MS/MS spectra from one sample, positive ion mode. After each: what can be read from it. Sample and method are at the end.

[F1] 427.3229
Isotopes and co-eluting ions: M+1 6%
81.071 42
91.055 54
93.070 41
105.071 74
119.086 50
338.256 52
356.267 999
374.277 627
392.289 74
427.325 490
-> The ion is C24H44NO5+. The selected precursor is its M+1 isotope peak. Observed at 244 s.

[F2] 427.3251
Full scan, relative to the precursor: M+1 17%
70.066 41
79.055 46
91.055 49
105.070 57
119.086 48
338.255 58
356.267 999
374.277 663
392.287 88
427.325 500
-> The ion is C24H44NO5+. The selected precursor is its M+1 isotope peak. Observed at 246 s.

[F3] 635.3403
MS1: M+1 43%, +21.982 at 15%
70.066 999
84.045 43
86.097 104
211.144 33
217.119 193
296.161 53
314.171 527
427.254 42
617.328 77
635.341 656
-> Ion C30H47N6O9+, likely [M+H]+ of C30H46N6O9; structure open. Confidence 0.78. Observed at 247 s.
Structure candidates for C30H46N6O9 [M+H]+, most likely first: CC(C)CC(NC(=O)C1CCCN1C(=O)C1CCC(=O)N1)C(=O)N1CCCC1C(=O)N1CCCC1C(=O)NC(C(=O)O)C(C)O (in silico) 0.12 | not listed 0.88
Annotated peaks: 70.066 = C4H8N+ | 84.045 = C4H6NO+ | 86.097 = C5H12N+ | 217.119 = C9H17N2O4+ | 296.161 = C14H22N3O4+ | 314.171 = C14H24N3O5+ | 617.328 = C30H45N6O8+ (H2O lost) | 635.341 = precursor

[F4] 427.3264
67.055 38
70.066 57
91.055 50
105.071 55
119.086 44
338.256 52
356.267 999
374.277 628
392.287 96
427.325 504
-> The ion is C24H44NO5+. The selected precursor is its M+1 isotope peak. Observed at 249 s.

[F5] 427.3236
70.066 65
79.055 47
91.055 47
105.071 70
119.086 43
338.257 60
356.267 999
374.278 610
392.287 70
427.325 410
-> The ion is C24H44NO5+. The selected precursor is its M+1 isotope peak. Observed at 254 s.

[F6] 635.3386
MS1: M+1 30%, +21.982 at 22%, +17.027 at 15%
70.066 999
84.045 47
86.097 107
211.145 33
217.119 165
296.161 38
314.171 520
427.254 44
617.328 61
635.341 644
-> Ion C30H47N6O9+, likely [M+H]+ of C30H46N6O9; structure open. Confidence 0.78. Observed at 267 s.
Structure candidates for C30H46N6O9 [M+H]+, most likely first: CC(C)CC(NC(=O)C1CCCN1C(=O)C1CCC(=O)N1)C(=O)N1CCCC1C(=O)N1CCCC1C(=O)NC(C(=O)O)C(C)O (in silico) 0.12 | not listed 0.88
Annotated peaks: 70.066 = C4H8N+ | 84.045 = C4H6NO+ | 86.097 = C5H12N+ | 217.119 = C9H17N2O4+ | 314.171 = C14H24N3O5+ | 617.328 = C30H45N6O8+ (H2O lost) | 635.341 = precursor

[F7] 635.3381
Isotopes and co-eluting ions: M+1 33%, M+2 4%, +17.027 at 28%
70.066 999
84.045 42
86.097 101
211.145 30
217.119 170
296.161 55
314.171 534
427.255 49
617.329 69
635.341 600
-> Ion C30H47N6O9+, likely [M+H]+ of C30H46N6O9; structure open. Confidence 0.78. Observed at 272 s.
Structure candidates for C30H46N6O9 [M+H]+, most likely first: CC(C)CC(NC(=O)C1CCCN1C(=O)C1CCC(=O)N1)C(=O)N1CCCC1C(=O)N1CCCC1C(=O)NC(C(=O)O)C(C)O (in silico) 0.12 | not listed 0.88
Annotated peaks: 70.066 = C4H8N+ | 84.045 = C4H6NO+ | 86.097 = C5H12N+ | 217.119 = C9H17N2O4+ | 296.161 = C14H22N3O4+ | 314.171 = C14H24N3O5+ | 427.255 = C20H35N4O6+ | 617.329 = C30H45N6O8+ (H2O lost) | 635.341 = precursor

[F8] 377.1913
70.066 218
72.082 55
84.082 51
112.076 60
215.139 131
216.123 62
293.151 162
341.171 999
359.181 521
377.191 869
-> Ion C16H29N2O8+, likely [M+H]+ of C16H28N2O8; structure open. Confidence 0.88. Observed at 275 s.
Structure candidates for C16H28N2O8 [M+H]+, most likely first: CC(C)C(NCC(=O)C(O)C(O)C(O)CO)C(=O)N1CCCC1C(=O)O (in silico) 0.09 | CC(C)C(NCC1(O)OC(CO)C(O)C1O)C(=O)N1CCCC1C(=O)O (in silico) 0.05 | not listed 0.86
Annotated peaks: 70.066 = C4H8N+ | 72.082 = C4H10N+ | 84.082 = C5H10N+ | 112.076 = C6H10NO+ | 215.139 = C10H19N2O3+ (C6H10O5 lost) | 216.123 = C10H18NO4+ (C6H11NO4 lost) | 293.151 = C15H21N2O4+ (CH8O4 lost) | 341.171 = C16H25N2O6+ (2 H2O lost) | 359.181 = C16H27N2O7+ (H2O lost) | 377.191 = precursor

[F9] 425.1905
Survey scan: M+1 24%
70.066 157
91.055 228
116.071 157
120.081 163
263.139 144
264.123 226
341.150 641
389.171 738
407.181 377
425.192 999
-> Ion C20H29N2O8+, likely [M+H]+ of C20H28N2O8; structure open. Likely class: Carboxylic acids and derivatives. Confidence 0.83. Observed at 292 s.
Structure candidates for C20H28N2O8 [M+H]+, most likely first: O=C(CNC(Cc1ccccc1)C(=O)N1CCCC1C(=O)O)C(O)C(O)C(O)CO (in silico) 0.15 | O=C(O)C1CCCN1C(=O)C(Cc1ccccc1)NCC1(O)OC(CO)C(O)C1O (in silico) 0.06 | not listed 0.79
Annotated peaks: 70.066 = C4H8N+ | 91.055 = C7H7+ | 116.071 = C5H10NO2+ | 120.081 = C8H10N+ | 263.139 = C14H19N2O3+ (C6H10O5 lost) | 264.123 = C14H18NO4+ (C6H11NO4 lost) | 341.150 = C19H21N2O4+ (CH8O4 lost) | 389.171 = C20H25N2O6+ (2 H2O lost) | 407.181 = C20H27N2O7+ (H2O lost) | 425.192 = precursor

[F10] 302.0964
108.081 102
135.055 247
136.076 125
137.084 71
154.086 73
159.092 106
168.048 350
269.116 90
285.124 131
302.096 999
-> [M+H]+ of C15H15N3O2S, probably Cc1c[nH]c(CSc2nc3ccc(O)cc3[nH]2)c(C)c1=O. Likely class: Benzimidazoles. Confidence 0.72. Observed at 292 s.
Structure candidates for C15H15N3O2S [M+H]+, most likely first: Cc1c[nH]c(CSc2nc3ccc(O)cc3[nH]2)c(C)c1=O 0.72 | not listed 0.28
Annotated peaks: 108.081 = C7H10N+ (C8H6N2O2S lost) | 135.055 = C7H7N2O+ from *c1nc2ccc(O)cc2[nH]1 | 136.076 = C8H10NO+ from *Cc1[nH]cc(C)c(=O)c1C | 137.084 = C8H11NO+• | 154.086 = C8H12NO2+ (C7H4N2S lost) | 159.092 = C10H11N2+ (C5H5NO2S lost) | 168.048 = C8H10NOS+ from *SCc1[nH]cc(C)c(=O)c1C | 269.116 = C15H15N3O2+• | 302.096 = precursor

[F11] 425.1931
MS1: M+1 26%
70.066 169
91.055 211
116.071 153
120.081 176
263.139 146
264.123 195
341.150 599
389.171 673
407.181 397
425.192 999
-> Ion C20H29N2O8+, likely [M+H]+ of C20H28N2O8; structure open. Confidence 0.83. Observed at 294 s.
Structure candidates for C20H28N2O8 [M+H]+, most likely first: O=C(CNC(Cc1ccccc1)C(=O)N1CCCC1C(=O)O)C(O)C(O)C(O)CO (in silico) 0.15 | O=C(O)C1CCCN1C(=O)C(Cc1ccccc1)NCC1(O)OC(CO)C(O)C1O (in silico) 0.06 | not listed 0.79
Annotated peaks: 70.066 = C4H8N+ | 91.055 = C7H7+ | 116.071 = C5H10NO2+ | 120.081 = C8H10N+ | 263.139 = C14H19N2O3+ (C6H10O5 lost) | 264.123 = C14H18NO4+ (C6H11NO4 lost) | 341.150 = C19H21N2O4+ (CH8O4 lost) | 389.171 = C20H25N2O6+ (2 H2O lost) | 407.181 = C20H27N2O7+ (H2O lost) | 425.192 = precursor

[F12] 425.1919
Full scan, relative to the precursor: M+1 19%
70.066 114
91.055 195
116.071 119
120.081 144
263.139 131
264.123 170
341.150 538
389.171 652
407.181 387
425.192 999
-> Ion C20H29N2O8+, likely [M+H]+ of C20H28N2O8; structure open. Confidence 0.83. Observed at 297 s.
Structure candidates for C20H28N2O8 [M+H]+, most likely first: O=C(CNC(Cc1ccccc1)C(=O)N1CCCC1C(=O)O)C(O)C(O)C(O)CO (in silico) 0.15 | O=C(O)C1CCCN1C(=O)C(Cc1ccccc1)NCC1(O)OC(CO)C(O)C1O (in silico) 0.06 | not listed 0.79
Annotated peaks: 70.066 = C4H8N+ | 91.055 = C7H7+ | 116.071 = C5H10NO2+ | 120.081 = C8H10N+ | 263.139 = C14H19N2O3+ (C6H10O5 lost) | 264.123 = C14H18NO4+ (C6H11NO4 lost) | 341.150 = C19H21N2O4+ (CH8O4 lost) | 389.171 = C20H25N2O6+ (2 H2O lost) | 407.181 = C20H27N2O7+ (H2O lost) | 425.192 = precursor

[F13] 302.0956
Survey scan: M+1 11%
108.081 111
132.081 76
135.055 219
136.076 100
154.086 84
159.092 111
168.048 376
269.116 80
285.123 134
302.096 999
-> [M+H]+ of C15H15N3O2S, probably Cc1c[nH]c(CSc2nc3ccc(O)cc3[nH]2)c(C)c1=O. Confidence 0.72. Observed at 297 s.
Structure candidates for C15H15N3O2S [M+H]+, most likely first: Cc1c[nH]c(CSc2nc3ccc(O)cc3[nH]2)c(C)c1=O 0.72 | not listed 0.28
Annotated peaks: 108.081 = C7H10N+ (C8H6N2O2S lost) | 132.081 = C9H10N+ (C6H6N2O2S lost) | 135.055 = C7H7N2O+ from *c1nc2ccc(O)cc2[nH]1 | 136.076 = C8H10NO+ from *Cc1[nH]cc(C)c(=O)c1C | 154.086 = C8H12NO2+ (C7H4N2S lost) | 159.092 = C10H11N2+ (C5H5NO2S lost) | 168.048 = C8H10NOS+ from *SCc1[nH]cc(C)c(=O)c1C | 269.116 = C15H15N3O2+• | 302.096 = precursor

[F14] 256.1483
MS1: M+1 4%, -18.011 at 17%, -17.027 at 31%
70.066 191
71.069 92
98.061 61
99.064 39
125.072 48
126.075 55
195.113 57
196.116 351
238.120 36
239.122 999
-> The ion is C11H19N4O3+. The selected precursor is its M+1 isotope peak. Observed at 297 s.

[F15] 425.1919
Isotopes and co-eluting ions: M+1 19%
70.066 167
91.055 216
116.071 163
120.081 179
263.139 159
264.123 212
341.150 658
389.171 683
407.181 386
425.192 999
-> Ion C20H29N2O8+, likely [M+H]+ of C20H28N2O8; structure open. Likely class: Carboxylic acids and derivatives. Confidence 0.83. Observed at 297 s.
Structure candidates for C20H28N2O8 [M+H]+, most likely first: O=C(CNC(Cc1ccccc1)C(=O)N1CCCC1C(=O)O)C(O)C(O)C(O)CO (in silico) 0.15 | O=C(O)C1CCCN1C(=O)C(Cc1ccccc1)NCC1(O)OC(CO)C(O)C1O (in silico) 0.06 | not listed 0.79
Annotated peaks: 70.066 = C4H8N+ | 91.055 = C7H7+ | 116.071 = C5H10NO2+ | 120.081 = C8H10N+ | 263.139 = C14H19N2O3+ (C6H10O5 lost) | 264.123 = C14H18NO4+ (C6H11NO4 lost) | 341.150 = C19H21N2O4+ (CH8O4 lost) | 389.171 = C20H25N2O6+ (2 H2O lost) | 407.181 = C20H27N2O7+ (H2O lost) | 425.192 = precursor

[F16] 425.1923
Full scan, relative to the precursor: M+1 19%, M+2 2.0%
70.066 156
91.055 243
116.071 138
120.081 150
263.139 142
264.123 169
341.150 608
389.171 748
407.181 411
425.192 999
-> Ion C20H29N2O8+, likely [M+H]+ of C20H28N2O8; structure open. Confidence 0.83. Observed at 300 s.
Structure candidates for C20H28N2O8 [M+H]+, most likely first: O=C(CNC(Cc1ccccc1)C(=O)N1CCCC1C(=O)O)C(O)C(O)C(O)CO (in silico) 0.15 | O=C(O)C1CCCN1C(=O)C(Cc1ccccc1)NCC1(O)OC(CO)C(O)C1O (in silico) 0.06 | not listed 0.79
Annotated peaks: 70.066 = C4H8N+ | 91.055 = C7H7+ | 116.071 = C5H10NO2+ | 120.081 = C8H10N+ | 263.139 = C14H19N2O3+ (C6H10O5 lost) | 264.123 = C14H18NO4+ (C6H11NO4 lost) | 341.150 = C19H21N2O4+ (CH8O4 lost) | 389.171 = C20H25N2O6+ (2 H2O lost) | 407.181 = C20H27N2O7+ (H2O lost) | 425.192 = precursor

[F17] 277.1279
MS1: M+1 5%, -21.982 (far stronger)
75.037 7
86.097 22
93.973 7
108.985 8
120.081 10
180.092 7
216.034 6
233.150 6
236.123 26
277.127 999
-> The ion is C11H18N4NaO3+. Another ion of the same compound would help confirm this. Observed at 304 s.

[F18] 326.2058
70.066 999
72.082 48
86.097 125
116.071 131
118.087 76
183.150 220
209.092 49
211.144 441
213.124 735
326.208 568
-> [M+H]+ of C16H27N3O4; a weak lead is Ile-Pro-Pro, CCC(C)C(N)C(=O)N1CCCC1C(=O)N1CCCC1C(=O)O or something close to it. Likely class: Polypeptides. Confidence 0.57. The spectrum may be mixed. Observed at 305 s.
Structure candidates for C16H27N3O4 [M+H]+, most likely first: Ile-Pro-Pro, CCC(C)C(N)C(=O)N1CCCC1C(=O)N1CCCC1C(=O)O 0.57 | Leu-Pro-Pro, CC(C)CC(N)C(=O)N1CCCC1C(=O)N1CCCC1C(=O)O 0.13 | not listed 0.30
Annotated peaks: 70.066 = C4H8N+ | 72.082 = C4H10N+ | 86.097 = C5H12N+ | 116.071 = C5H10NO2+ | 118.087 = C5H12NO2+ | 183.150 = C10H19N2O+ (C6H9NO3 lost) | 209.092 = C10H13N2O3+ (C6H15NO lost) | 211.144 = C11H19N2O2+ (C5H9NO2 lost) | 213.124 = C10H17N2O3+ (C6H11NO lost) | 326.208 = precursor

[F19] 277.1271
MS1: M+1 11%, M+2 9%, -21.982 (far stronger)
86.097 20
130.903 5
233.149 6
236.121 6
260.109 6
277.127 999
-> The ion is C11H18N4NaO3+. Another ion of the same compound would help confirm this. Observed at 307 s.

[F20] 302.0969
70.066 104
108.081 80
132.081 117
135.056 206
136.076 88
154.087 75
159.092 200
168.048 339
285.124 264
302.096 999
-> [M+H]+ of C15H15N3O2S, probably Cc1c[nH]c(CSc2nc3ccc(O)cc3[nH]2)c(C)c1=O. Confidence 0.72. The spectrum may be mixed. Observed at 316 s.
Structure candidates for C15H15N3O2S [M+H]+, most likely first: Cc1c[nH]c(CSc2nc3ccc(O)cc3[nH]2)c(C)c1=O 0.72 | not listed 0.28
Annotated peaks: 70.066 = C4H8N+ | 108.081 = C7H10N+ (C8H6N2O2S lost) | 132.081 = C9H10N+ (C6H6N2O2S lost) | 135.056 = C7H7N2O+ from *c1nc2ccc(O)cc2[nH]1 | 136.076 = C8H10NO+ from *Cc1[nH]cc(C)c(=O)c1C | 154.087 = C8H12NO2+ (C7H4N2S lost) | 159.092 = C10H11N2+ (C5H5NO2S lost) | 168.048 = C8H10NOS+ from *SCc1[nH]cc(C)c(=O)c1C | 302.096 = precursor

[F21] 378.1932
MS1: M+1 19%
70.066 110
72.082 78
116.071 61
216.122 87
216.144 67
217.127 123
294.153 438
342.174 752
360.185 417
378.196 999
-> Ranked ion formulas (unconfirmed): C17H32NO6S+ (72% of fragment height). Fragments with one fitting formula: 116.071 C5H10NO2+, 72.082 C4H10N+, 70.066 C4H8N+. Observed at 318 s.

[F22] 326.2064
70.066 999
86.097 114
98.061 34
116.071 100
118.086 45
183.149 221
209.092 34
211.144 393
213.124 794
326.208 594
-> [M+H]+ of C16H27N3O4; a weak lead is Ile-Pro-Pro, CCC(C)C(N)C(=O)N1CCCC1C(=O)N1CCCC1C(=O)O or something close to it. Likely class: Polypeptides. Confidence 0.57. The spectrum may be mixed. Observed at 319 s.
Structure candidates for C16H27N3O4 [M+H]+, most likely first: Ile-Pro-Pro, CCC(C)C(N)C(=O)N1CCCC1C(=O)N1CCCC1C(=O)O 0.57 | Leu-Pro-Pro, CC(C)CC(N)C(=O)N1CCCC1C(=O)N1CCCC1C(=O)O 0.13 | not listed 0.30
Annotated peaks: 70.066 = C4H8N+ | 86.097 = C5H12N+ | 116.071 = C5H10NO2+ | 118.086 = C5H12NO2+ | 183.149 = C10H19N2O+ (C6H9NO3 lost) | 211.144 = C11H19N2O2+ (C5H9NO2 lost) | 213.124 = C10H17N2O3+ (C6H11NO lost) | 326.208 = precursor

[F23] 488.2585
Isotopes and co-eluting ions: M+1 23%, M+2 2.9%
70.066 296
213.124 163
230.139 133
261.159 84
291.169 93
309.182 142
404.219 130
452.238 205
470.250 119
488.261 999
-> Ranked ion formulas (unconfirmed): C22H38N3O9+ (97% of fragment height). Losses from the precursor: H2O to 470.250, 2 H2O to 452.238. Fragments with one fitting formula: 70.066 C4H8N+. Commonly read as 70.066 (proline immonium), though other structures fit. Observed at 323 s.

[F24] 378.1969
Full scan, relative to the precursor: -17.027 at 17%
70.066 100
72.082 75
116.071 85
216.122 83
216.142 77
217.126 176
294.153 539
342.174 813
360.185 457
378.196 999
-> Fragments with one fitting formula: 116.071 C5H10NO2+, 72.082 C4H10N+, 70.066 C4H8N+. Observed at 324 s.

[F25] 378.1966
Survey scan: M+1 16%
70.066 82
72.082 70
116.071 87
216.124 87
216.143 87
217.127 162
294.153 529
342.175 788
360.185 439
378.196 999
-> Ranked ion formulas (unconfirmed): C17H32NO6S+ (88% of fragment height). Losses from the precursor: 2 H2O to 342.175, C6H10O5 to 216.143. Fragments with one fitting formula: 116.071 C5H10NO2+, 72.082 C4H10N+, 70.066 C4H8N+. Observed at 326 s.

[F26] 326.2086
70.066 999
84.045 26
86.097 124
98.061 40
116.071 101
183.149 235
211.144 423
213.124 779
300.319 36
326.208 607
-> [M+H]+ of C16H27N3O4; a weak lead is Ile-Pro-Pro, CCC(C)C(N)C(=O)N1CCCC1C(=O)N1CCCC1C(=O)O or something close to it. Confidence 0.57. The spectrum may be mixed. Observed at 327 s.
Structure candidates for C16H27N3O4 [M+H]+, most likely first: Ile-Pro-Pro, CCC(C)C(N)C(=O)N1CCCC1C(=O)N1CCCC1C(=O)O 0.57 | Leu-Pro-Pro, CC(C)CC(N)C(=O)N1CCCC1C(=O)N1CCCC1C(=O)O 0.13 | not listed 0.30
Annotated peaks: 70.066 = C4H8N+ | 86.097 = C5H12N+ | 98.061 = C5H8NO+ | 116.071 = C5H10NO2+ | 183.149 = C10H19N2O+ (C6H9NO3 lost) | 211.144 = C11H19N2O2+ (C5H9NO2 lost) | 213.124 = C10H17N2O3+ (C6H11NO lost) | 326.208 = precursor

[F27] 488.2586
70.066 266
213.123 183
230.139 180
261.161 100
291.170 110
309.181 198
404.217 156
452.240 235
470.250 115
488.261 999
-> Ranked ion formulas (unconfirmed): C26H38N3O4S+ (92% of fragment height); C22H38N3O9+ (96% of fragment height). Losses from the precursor: H2O to 470.250, 2 H2O to 452.240. Fragments with one fitting formula: 70.066 C4H8N+. Commonly read as 70.066 (proline immonium), though other structures fit. The spectrum may be mixed. Observed at 332 s.

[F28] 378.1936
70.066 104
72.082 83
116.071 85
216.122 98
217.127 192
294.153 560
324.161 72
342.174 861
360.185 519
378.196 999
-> Ranked ion formulas (unconfirmed): C17H32NO6S+ (86% of fragment height). Losses from the precursor: H2O to 360.185, 2 H2O to 342.174. Fragments with one fitting formula: 116.071 C5H10NO2+, 72.082 C4H10N+, 70.066 C4H8N+. The spectrum may be mixed. Observed at 335 s.

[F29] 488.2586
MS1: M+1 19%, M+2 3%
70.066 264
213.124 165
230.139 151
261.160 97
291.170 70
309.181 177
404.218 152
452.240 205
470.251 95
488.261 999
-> Ranked ion formulas (unconfirmed): C22H38N3O9+ (96% of fragment height). Losses from the precursor: 2 H2O to 452.240. Fragments with one fitting formula: 70.066 C4H8N+. Commonly read as 70.066 (proline immonium), though other structures fit. Observed at 335 s.

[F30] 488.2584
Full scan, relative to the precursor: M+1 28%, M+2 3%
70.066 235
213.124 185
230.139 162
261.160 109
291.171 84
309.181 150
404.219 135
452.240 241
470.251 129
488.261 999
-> Ranked ion formulas (unconfirmed): C22H38N3O9+ (100% of fragment height). Fragments with one fitting formula: 70.066 C4H8N+. Commonly read as 70.066 (proline immonium), though other structures fit. Observed at 338 s.

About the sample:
Organism or sample type: Homo sapiens
Acquired on: Thermo Q Exactive HF hybrid Orbitrap
Time: infancy
Clinical group: peanut allergic
Material: feces
Sample metadata: allergic infant: Allergic infant; chromatography: HILIC; SeQuant ZIC-pHILIC (150 x 2.1 mm,5um)
Study: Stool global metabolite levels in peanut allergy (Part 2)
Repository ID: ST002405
